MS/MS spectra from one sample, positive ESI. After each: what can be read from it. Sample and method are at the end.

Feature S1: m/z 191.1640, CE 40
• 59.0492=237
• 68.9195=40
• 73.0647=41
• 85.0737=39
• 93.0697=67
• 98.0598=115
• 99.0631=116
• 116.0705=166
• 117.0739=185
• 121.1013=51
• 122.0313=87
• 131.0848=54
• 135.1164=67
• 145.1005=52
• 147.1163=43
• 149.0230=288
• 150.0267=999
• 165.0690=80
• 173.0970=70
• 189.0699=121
Best ion formula, uncertain: C10H23O3+. The call may need more than this one scan. The spectrum may be mixed. RT = 1439 s

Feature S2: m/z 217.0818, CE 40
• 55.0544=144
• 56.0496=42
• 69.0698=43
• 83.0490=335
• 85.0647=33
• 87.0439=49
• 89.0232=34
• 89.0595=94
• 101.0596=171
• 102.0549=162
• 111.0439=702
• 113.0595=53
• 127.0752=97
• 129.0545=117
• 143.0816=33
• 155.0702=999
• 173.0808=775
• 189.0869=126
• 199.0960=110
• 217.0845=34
Ion C8H13N2O5+, likely [M+H]+ of C8H12N2O5; structure open. The spectrum may be mixed. RT = 1444 s

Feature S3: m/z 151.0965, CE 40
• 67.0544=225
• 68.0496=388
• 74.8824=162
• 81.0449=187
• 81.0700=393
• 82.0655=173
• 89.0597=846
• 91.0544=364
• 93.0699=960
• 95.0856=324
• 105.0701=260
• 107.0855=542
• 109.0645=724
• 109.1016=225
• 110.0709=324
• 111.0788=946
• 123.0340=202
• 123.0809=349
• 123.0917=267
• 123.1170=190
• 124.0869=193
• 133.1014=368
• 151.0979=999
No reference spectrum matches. No confident formula. By mass alone: 124.0869 C6H10N3+, 123.0917 C7H11N2+, 110.0709 C5H8N3+, 89.0597 C4H9O2+, 82.0655 C5H8N+, 81.0449 C4H5N2+, 68.0496 C4H6N+. Commonly read as 110.0709 (histidine immonium), 89.0597 (polyethylene glycol unit), though other structures fit. The spectrum may be mixed. RT = 1447 s

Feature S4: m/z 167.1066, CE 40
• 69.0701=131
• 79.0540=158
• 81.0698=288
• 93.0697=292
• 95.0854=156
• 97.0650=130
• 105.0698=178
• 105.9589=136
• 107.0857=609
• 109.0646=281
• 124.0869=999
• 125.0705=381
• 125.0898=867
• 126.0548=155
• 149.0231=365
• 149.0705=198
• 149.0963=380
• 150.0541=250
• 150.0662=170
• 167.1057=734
Composition C10H15O2+; not identified further. The spectrum may be mixed. RT = 1450 s

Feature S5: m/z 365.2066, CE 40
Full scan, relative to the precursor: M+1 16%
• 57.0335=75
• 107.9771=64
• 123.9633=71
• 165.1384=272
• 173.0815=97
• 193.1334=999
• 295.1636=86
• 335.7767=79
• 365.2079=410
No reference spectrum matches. No confident formula. By mass alone: 165.1384 C10H17N2+, 57.0335 C3H5O+. RT = 1445 s

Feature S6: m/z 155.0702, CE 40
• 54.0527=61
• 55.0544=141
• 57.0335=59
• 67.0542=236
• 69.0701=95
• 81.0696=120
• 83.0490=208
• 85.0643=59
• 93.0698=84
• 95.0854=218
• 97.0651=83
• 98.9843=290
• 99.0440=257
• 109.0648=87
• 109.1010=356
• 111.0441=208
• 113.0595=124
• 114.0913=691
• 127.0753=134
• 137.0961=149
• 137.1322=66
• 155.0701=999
Composition C8H11O3+; not identified further. (p = 0.99) The spectrum may be mixed. RT = 1442 s.
Peak assignments: m/z 155.0701 C8H11O3+ precursor; m/z 127.0753 C7H11O2+ (CO lost); m/z 113.0595 C6H9O2+ (C2H2O lost); m/z 111.0441 C6H7O2+ (C2H4O lost); m/z 109.0648 C7H9O+ (CH2O2 lost); m/z 99.0440 C5H7O2+ (C3H4O lost); m/z 97.0651 C6H9O+ (C2H2O2 lost); m/z 93.0698 C7H9+ (CH2O3 lost); m/z 85.0643 C5H9O+ (C3H2O2 lost); m/z 83.0490 C5H7O+ (C3H4O2 lost); m/z 81.0696 C6H9+ (C2H2O3 lost); m/z 69.0701 C5H9+ (C3H2O3 lost); m/z 67.0542 C5H7+ (C3H4O3 lost); m/z 57.0335 C3H5O+ (C5H6O2 lost); m/z 55.0544 C4H7+

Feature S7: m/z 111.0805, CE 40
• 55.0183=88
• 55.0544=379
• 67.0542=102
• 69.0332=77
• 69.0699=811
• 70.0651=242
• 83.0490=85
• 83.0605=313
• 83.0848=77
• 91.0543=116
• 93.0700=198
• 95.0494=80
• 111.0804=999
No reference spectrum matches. No confident formula. Mass differences fit C2H2O to 69.0699. By mass alone: 95.0494 C6H7O+, 93.0700 C7H9+, 83.0605 C4H7N2+, 83.0490 C5H7O+, 70.0651 C4H8N+, 69.0699 C5H9+, 69.0332 C4H5O+, 67.0542 C5H7+, 55.0544 C4H7+, 55.0183 C3H3O+. Commonly read as 70.0651 (proline immonium), though other structures fit. The spectrum may be mixed. RT = 1448 s

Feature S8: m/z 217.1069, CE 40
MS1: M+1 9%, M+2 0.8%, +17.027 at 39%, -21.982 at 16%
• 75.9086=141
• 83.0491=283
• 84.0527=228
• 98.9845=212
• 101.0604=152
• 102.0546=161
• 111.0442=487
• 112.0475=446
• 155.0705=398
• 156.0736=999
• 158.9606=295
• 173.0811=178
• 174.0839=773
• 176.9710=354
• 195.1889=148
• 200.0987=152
Composition C10H17O5+; not identified further. Another ion of the same compound would help confirm this. Much of the strong signal is not assigned to this ion. RT = 1437 s

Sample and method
Instrument: Thermo Q Exactive HF-X Orbitrap
This injection: method: data-dependent MS/MS, positive mode; run type: pooled QC; chromatography: HILIC; SeQuant ZIC- pHILIC (150 x 2.1mm,5um); material: Brain
Data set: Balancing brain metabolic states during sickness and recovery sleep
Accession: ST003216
